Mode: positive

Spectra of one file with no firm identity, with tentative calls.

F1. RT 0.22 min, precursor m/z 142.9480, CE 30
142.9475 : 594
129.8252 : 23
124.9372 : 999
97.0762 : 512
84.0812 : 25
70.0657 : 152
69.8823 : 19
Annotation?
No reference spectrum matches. No confident formula. Losses from the precursor: H2O to 124.9372.

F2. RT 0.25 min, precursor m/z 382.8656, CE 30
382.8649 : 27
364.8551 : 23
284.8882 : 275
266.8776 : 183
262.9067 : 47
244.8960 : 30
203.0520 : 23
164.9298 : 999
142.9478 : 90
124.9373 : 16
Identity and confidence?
Likely inorganic or metal-containing ion. Confidence 0.80.

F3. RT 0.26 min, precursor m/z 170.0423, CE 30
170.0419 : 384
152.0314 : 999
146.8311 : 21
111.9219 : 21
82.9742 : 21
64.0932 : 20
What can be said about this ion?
[M+Na]+ of C5H9NO4, probably glutamic acid, NC(CCC(=O)O)C(=O)O. Confidence 0.83.
Chance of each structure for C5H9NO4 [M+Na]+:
- glutamic acid, NC(CCC(=O)O)C(=O)O (83%)
- something else (17%)
Assigned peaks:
- 152.0314 C5H7NNaO3+
- 170.0419 C5H9NNaO4+ precursor

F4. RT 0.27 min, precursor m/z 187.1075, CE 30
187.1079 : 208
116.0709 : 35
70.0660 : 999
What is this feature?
Tentatively Alanyl-proline, CC(N)C(=O)N1CCCC1C(=O)O or a related isomer (C8H14N2O3, [M+H]+). Likely class: Carboxylic acids and derivatives. Confidence 0.61.
Chance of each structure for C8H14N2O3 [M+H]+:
- Alanyl-proline, CC(N)C(=O)N1CCCC1C(=O)O (61%)
- something else (39%)
Assigned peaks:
- 70.0660 C4H8N+
- 187.1079 C8H15N2O3+ precursor

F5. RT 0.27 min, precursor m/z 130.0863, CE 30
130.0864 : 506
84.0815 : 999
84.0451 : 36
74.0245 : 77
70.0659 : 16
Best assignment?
[M+H]+ of C6H11NO2; best candidate, uncertain: Pipecolic acid, O=C(O)C1CCCCN1. Likely class: Carboxylic acids and derivatives. Confidence 0.61.
Chance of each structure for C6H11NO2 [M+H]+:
- Pipecolic acid, O=C(O)C1CCCCN1 (61%)
- something else (39%)
Assigned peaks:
- 74.0245 C2H4NO2+
- 84.0815 C5H10N+
- 130.0864 C6H12NO2+ precursor

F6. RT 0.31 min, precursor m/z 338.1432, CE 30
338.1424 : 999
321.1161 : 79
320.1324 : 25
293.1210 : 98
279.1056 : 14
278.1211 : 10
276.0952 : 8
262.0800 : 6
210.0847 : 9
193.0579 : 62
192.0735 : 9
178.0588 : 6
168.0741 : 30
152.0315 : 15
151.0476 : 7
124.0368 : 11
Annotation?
Ion formula C12H21N5NaO5+; adduct and structure open.

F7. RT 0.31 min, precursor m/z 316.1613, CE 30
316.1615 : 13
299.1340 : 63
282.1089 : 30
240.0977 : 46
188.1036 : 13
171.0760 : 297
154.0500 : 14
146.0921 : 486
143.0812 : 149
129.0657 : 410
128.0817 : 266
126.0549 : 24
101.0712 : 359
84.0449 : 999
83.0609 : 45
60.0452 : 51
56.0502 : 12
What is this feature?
Likely N2-Acetyl-glutaminyl-glutamamide, CC(=O)NC(CCC(N)=O)C(=O)NC(CCC(N)=O)C(N)=O or a close isomer (C12H21N5O5, [M+H]+). Confidence 0.78.
Chance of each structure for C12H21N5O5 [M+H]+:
- N2-Acetyl-glutaminyl-glutamamide, CC(=O)NC(CCC(N)=O)C(=O)NC(CCC(N)=O)C(N)=O (78%)
- something else (22%)
Assigned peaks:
- 60.0452 C2H6NO+
- 83.0609 C4H7N2+
- 84.0449 C4H6NO+
- 101.0712 C4H9N2O+
- 128.0817 C5H10N3O+
- 129.0657 C5H9N2O2+
- 143.0812 C6H11N2O2+
- 146.0921 C5H12N3O2+
- 171.0760 C7H11N2O3+
- 240.0977 C10H14N3O4+
- 316.1615 C12H22N5O5+ precursor

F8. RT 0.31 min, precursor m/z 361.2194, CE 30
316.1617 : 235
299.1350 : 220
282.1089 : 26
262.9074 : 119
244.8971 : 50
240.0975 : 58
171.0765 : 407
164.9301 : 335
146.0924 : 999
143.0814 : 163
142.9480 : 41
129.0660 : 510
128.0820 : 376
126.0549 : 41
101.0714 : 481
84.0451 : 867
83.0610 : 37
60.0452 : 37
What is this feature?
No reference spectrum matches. No confident formula. Losses from the precursor: C2H7N to 316.1617. Small ions: 171.0765 C7H11N2O3+, 146.0924 C5H12N3O2+, 143.0814 C6H11N2O2+, 129.0660 C5H9N2O2+, 128.0820 C5H10N3O+, 101.0714 C4H9N2O+.

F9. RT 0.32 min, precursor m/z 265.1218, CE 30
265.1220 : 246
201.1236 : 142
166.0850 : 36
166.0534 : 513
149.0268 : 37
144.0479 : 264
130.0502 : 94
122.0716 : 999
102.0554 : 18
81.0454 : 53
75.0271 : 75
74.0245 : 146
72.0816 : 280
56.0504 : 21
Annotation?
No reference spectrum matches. No confident formula. Small ions: 130.0502 C5H8NO3+, 122.0716 C6H8N3+.

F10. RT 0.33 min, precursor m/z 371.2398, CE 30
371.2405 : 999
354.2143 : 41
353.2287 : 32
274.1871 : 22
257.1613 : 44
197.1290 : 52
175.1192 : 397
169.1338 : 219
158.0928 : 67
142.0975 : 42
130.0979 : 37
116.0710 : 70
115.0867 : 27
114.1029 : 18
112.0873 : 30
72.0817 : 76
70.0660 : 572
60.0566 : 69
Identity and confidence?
Tentatively prolylvalylarginine, CC(C)C(NC(=O)C1CCCN1)C(=O)NC(CCCN=C(N)N)C(=O)O or a related isomer (C16H30N6O4, [M+H]+). Likely class: Polypeptides. Confidence 0.66.
Chance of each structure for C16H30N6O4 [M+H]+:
- prolylvalylarginine, CC(C)C(NC(=O)C1CCCN1)C(=O)NC(CCCN=C(N)N)C(=O)O (66%)
- something else (34%)
Assigned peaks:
- 70.0660 C4H8N+
- 72.0817 C4H10N+
- 112.0873 C5H10N3+
- 115.0867 C5H11N2O+
- 116.0710 C5H10NO2+
- 130.0979 C5H12N3O+
- 142.0975 C6H12N3O+
- 158.0928 C6H12N3O2+
- 169.1338 C9H17N2O+
- 175.1192 C6H15N4O2+
- 197.1290 C10H17N2O2+
- 257.1613 C11H21N4O3+
- 354.2143 C16H28N5O4+
- 371.2405 C16H31N6O4+ precursor

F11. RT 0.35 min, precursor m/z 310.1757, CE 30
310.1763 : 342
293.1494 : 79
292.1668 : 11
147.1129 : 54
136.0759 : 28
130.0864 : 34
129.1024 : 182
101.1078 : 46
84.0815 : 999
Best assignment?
Tentatively H-Lys-Tyr-OH, NCCCCC(N)C(=O)NC(Cc1ccc(O)cc1)C(=O)O or a related isomer (C15H23N3O4, [M+H]+). Likely class: Carboxylic acids and derivatives. Confidence 0.58.
Chance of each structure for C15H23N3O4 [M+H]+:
- H-Lys-Tyr-OH, NCCCCC(N)C(=O)NC(Cc1ccc(O)cc1)C(=O)O (58%)
- tyrosyllysine, NCCCCC(NC(=O)C(N)Cc1ccc(O)cc1)C(=O)O (7%)
- something else (35%)
Assigned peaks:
- 84.0815 C5H10N+
- 101.1078 C5H13N2+
- 129.1024 C6H13N2O+
- 147.1129 C6H15N2O2+
- 293.1494 C15H21N2O4+
- 310.1763 C15H24N3O4+ precursor

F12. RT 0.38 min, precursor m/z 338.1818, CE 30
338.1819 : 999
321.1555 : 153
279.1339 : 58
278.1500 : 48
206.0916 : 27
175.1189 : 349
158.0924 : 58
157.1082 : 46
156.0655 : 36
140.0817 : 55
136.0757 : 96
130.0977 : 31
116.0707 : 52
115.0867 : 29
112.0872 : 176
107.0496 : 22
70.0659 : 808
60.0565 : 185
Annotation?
Tentatively Arginyltyrosine, N=C(N)NCCCC(N)C(=O)NC(Cc1ccc(O)cc1)C(=O)O or a related isomer (C15H23N5O4, [M+H]+). Likely class: Carboxylic acids and derivatives. Confidence 0.51.
Chance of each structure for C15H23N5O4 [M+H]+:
- Arginyltyrosine, N=C(N)NCCCC(N)C(=O)NC(Cc1ccc(O)cc1)C(=O)O (25%)
- Kyotorphin, N=C(N)NCCCC(NC(=O)C(N)Cc1ccc(O)cc1)C(=O)O (10%)
- something else (65%)
Assigned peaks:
- 70.0659 C4H8N+
- 112.0872 C5H10N3+
- 116.0707 C5H10NO2+
- 136.0757 C8H10NO+
- 140.0817 C6H10N3O+
- 156.0655 C7H10NO3+
- 157.1082 C6H13N4O+
- 158.0924 C6H12N3O2+
- 175.1189 C6H15N4O2+
- 278.1500 C14H20N3O3+
- 279.1339 C14H19N2O4+
- 321.1555 C15H21N4O4+
- 338.1819 C15H24N5O4+ precursor

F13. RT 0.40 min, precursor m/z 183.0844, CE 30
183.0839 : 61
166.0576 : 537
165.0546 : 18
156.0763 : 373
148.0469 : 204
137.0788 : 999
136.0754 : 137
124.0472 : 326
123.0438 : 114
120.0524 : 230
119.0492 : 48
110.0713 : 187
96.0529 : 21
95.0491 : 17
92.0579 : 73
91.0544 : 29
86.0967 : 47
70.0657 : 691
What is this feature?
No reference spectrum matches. No confident formula. Losses from the precursor: NH3 to 166.0576, H2O + NH3 to 148.0469, CH2O2 to 137.0788. Small ions: 110.0713 C5H8N3+.

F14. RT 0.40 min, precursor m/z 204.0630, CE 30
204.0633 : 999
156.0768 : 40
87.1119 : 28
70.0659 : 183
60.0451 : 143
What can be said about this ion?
Best ion formula, uncertain: C9H11NNaO3+. Confidence 0.51.
Chance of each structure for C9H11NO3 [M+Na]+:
- Adrenalone, CNCC(=O)c1ccc(O)c(O)c1 (11%)
- something else (89%)
Assigned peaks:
- 60.0451 C2H6NO+
- 70.0659 C4H8N+
- 204.0633 C9H11NNaO3+ precursor

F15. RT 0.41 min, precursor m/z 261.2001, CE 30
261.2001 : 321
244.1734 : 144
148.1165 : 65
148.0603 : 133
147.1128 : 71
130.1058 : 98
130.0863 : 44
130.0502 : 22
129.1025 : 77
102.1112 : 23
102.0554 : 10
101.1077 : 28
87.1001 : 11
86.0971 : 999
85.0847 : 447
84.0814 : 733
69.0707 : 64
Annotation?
Tentatively H-Lys-Leu-OH, CC(C)CC(NC(=O)C(N)CCCCN)C(=O)O or a related isomer (C12H25N3O3, [M+H]+). What was isolated is the M+1 isotope of that ion. Confidence 0.54.

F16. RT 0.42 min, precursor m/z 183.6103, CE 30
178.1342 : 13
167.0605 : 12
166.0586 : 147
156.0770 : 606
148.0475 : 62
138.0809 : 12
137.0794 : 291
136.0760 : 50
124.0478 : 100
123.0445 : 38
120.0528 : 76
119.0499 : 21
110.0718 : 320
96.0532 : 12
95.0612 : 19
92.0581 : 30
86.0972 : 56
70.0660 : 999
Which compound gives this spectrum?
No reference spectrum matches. No confident formula.

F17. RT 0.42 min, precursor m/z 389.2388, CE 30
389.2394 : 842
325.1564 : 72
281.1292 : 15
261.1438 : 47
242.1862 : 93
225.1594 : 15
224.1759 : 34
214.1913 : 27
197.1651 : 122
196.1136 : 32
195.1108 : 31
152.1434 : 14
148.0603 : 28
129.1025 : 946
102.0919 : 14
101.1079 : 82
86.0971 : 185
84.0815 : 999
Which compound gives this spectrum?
Tentatively Lys-Ile-Glu, CCC(C)C(NC(=O)C(N)CCCCN)C(=O)NC(CCC(=O)O)C(=O)O or a related isomer (C17H32N4O6, [M+H]+). Likely class: Polypeptides. Confidence 0.51.
Chance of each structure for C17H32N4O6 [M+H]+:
- Lys-Ile-Glu, CCC(C)C(NC(=O)C(N)CCCCN)C(=O)NC(CCC(=O)O)C(=O)O (30%)
- Lys-Leu-Glu, CC(C)CC(NC(=O)C(N)CCCCN)C(=O)NC(CCC(=O)O)C(=O)O (11%)
- something else (59%)
Assigned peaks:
- 84.0815 C5H10N+
- 86.0971 C5H12N+
- 101.1079 C5H13N2+
- 129.1025 C6H13N2O+
- 197.1651 C11H21N2O+
- 242.1862 C12H24N3O2+
- 389.2394 C17H33N4O6+ precursor

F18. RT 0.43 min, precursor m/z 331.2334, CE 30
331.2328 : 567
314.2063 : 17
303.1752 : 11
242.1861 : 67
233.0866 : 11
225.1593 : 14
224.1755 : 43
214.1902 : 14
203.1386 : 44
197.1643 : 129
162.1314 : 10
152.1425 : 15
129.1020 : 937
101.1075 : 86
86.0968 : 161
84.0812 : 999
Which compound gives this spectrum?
Tentatively Lys-Ala-Leu, CC(C)CC(NC(=O)C(C)NC(=O)C(N)CCCCN)C(=O)O or a related isomer (C15H30N4O4, [M+H]+). Likely class: Polypeptides. Confidence 0.52.
Chance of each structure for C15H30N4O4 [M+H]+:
- Lys-Ala-Ile, CCC(C)C(NC(=O)C(C)NC(=O)C(N)CCCCN)C(=O)O (30%)
- Lys-Ala-Leu, CC(C)CC(NC(=O)C(C)NC(=O)C(N)CCCCN)C(=O)O (12%)
- Lys-Ile-Ala, CCC(C)C(NC(=O)C(N)CCCCN)C(=O)NC(C)C(=O)O (5%)
- something else (53%)
Assigned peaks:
- 84.0812 C5H10N+
- 86.0968 C5H12N+
- 101.1075 C5H13N2+
- 129.1020 C6H13N2O+
- 197.1643 C11H21N2O+
- 203.1386 C9H19N2O3+
- 224.1755 C12H22N3O+
- 242.1861 C12H24N3O2+
- 331.2328 C15H31N4O4+ precursor

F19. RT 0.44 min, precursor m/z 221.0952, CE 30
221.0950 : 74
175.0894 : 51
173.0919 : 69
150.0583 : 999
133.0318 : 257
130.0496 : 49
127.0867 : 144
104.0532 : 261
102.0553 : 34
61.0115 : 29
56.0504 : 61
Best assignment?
Tentatively Alanyl-methionine, CSCCC(NC(=O)C(C)N)C(=O)O or a related isomer (C8H16N2O3S, [M+H]+). Likely class: Carboxylic acids and derivatives. Confidence 0.68.
Chance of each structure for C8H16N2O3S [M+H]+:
- Alanyl-methionine, CSCCC(NC(=O)C(C)N)C(=O)O (68%)
- something else (32%)
Assigned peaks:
- 56.0504 C3H6N+
- 104.0532 C4H10NS+
- 127.0867 C6H11N2O+
- 130.0496 C5H8NO3+
- 133.0318 C5H9O2S+
- 150.0583 C5H12NO2S+
- 173.0919 C7H13N2O3+
- 175.0894 C7H15N2OS+
- 221.0950 C8H17N2O3S+ precursor

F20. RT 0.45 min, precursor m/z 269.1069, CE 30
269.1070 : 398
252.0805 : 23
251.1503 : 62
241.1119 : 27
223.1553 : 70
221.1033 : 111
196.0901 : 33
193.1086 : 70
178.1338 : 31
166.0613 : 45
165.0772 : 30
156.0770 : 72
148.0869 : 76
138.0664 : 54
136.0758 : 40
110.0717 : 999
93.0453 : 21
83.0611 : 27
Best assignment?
Best ion formula, uncertain: C11H17N4O2S+. Likely class: Carboxylic acids and derivatives. Confidence 0.75.
Assigned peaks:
- 110.0717 C5H8N3+
- 138.0664 C6H8N3O+
- 148.0869 C8H10N3+
- 156.0770 C6H10N3O2+
- 166.0613 C7H8N3O2+
- 193.1086 C9H13N4O+
- 221.1033 C10H13N4O2+
- 269.1070 C11H17N4O2S+ precursor

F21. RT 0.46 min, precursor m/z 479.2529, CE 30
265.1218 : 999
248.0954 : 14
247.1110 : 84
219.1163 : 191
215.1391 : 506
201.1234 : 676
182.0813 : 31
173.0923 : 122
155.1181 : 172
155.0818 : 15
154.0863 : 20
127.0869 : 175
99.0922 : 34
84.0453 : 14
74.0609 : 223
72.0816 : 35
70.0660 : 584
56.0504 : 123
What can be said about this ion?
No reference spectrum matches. No confident formula. Small ions: 173.0923 C7H13N2O3+, 155.1181 C8H15N2O+, 127.0869 C6H11N2O+.

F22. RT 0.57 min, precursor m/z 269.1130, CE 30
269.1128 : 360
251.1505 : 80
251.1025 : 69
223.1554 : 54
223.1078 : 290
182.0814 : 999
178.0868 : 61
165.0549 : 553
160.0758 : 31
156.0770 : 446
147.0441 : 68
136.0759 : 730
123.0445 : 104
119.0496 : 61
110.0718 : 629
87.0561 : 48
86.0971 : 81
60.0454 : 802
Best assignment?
Likely Ser-Tyr, NC(CO)C(=O)NC(Cc1ccc(O)cc1)C(=O)O or a close isomer (C12H16N2O5, [M+H]+). Likely class: Carboxylic acids and derivatives. Confidence 0.73.
Chance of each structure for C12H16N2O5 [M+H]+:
- Ser-Tyr, NC(CO)C(=O)NC(Cc1ccc(O)cc1)C(=O)O (73%)
- something else (27%)
Assigned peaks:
- 60.0454 C2H6NO+
- 86.0971 C5H12N+
- 87.0561 C3H7N2O+
- 119.0496 C8H7O+
- 123.0445 C7H7O2+
- 136.0759 C8H10NO+
- 147.0441 C9H7O2+
- 165.0549 C9H9O3+
- 178.0868 C10H12NO2+
- 182.0814 C9H12NO3+
- 223.1078 C11H15N2O3+
- 251.1025 C12H15N2O4+
- 269.1128 C12H17N2O5+ precursor

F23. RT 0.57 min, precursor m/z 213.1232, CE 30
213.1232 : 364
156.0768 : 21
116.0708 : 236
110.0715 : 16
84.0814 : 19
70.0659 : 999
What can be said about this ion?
Likely Pro-Pro, O=C(O)C1CCCN1C(=O)C1CCCN1 or a close isomer (C10H16N2O3, [M+H]+). Confidence 0.74.
Chance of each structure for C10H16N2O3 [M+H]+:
- Pro-Pro, O=C(O)C1CCCN1C(=O)C1CCCN1 (74%)
- something else (26%)
Assigned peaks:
- 70.0659 C4H8N+
- 116.0708 C5H10NO2+
- 213.1232 C10H17N2O3+ precursor

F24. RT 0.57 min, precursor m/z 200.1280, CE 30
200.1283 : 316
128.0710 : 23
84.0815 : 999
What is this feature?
C10H18NO3+; most likely C10H17NO3 as [M+H]+. No structure assigned. Confidence 0.86.
Assigned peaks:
- 84.0815 C5H10N+
- 200.1283 C10H18NO3+ precursor

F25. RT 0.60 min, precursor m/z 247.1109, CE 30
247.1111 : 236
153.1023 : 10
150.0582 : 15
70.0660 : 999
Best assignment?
Likely Prolyl-Methionine, CSCCC(NC(=O)C1CCCN1)C(=O)O or a close isomer (C10H18N2O3S, [M+H]+). Likely class: Carboxylic acids and derivatives. Confidence 0.75.
Chance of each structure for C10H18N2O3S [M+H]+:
- Prolyl-Methionine, CSCCC(NC(=O)C1CCCN1)C(=O)O (75%)
- something else (25%)
Assigned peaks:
- 70.0660 C4H8N+
- 247.1111 C10H19N2O3S+ precursor
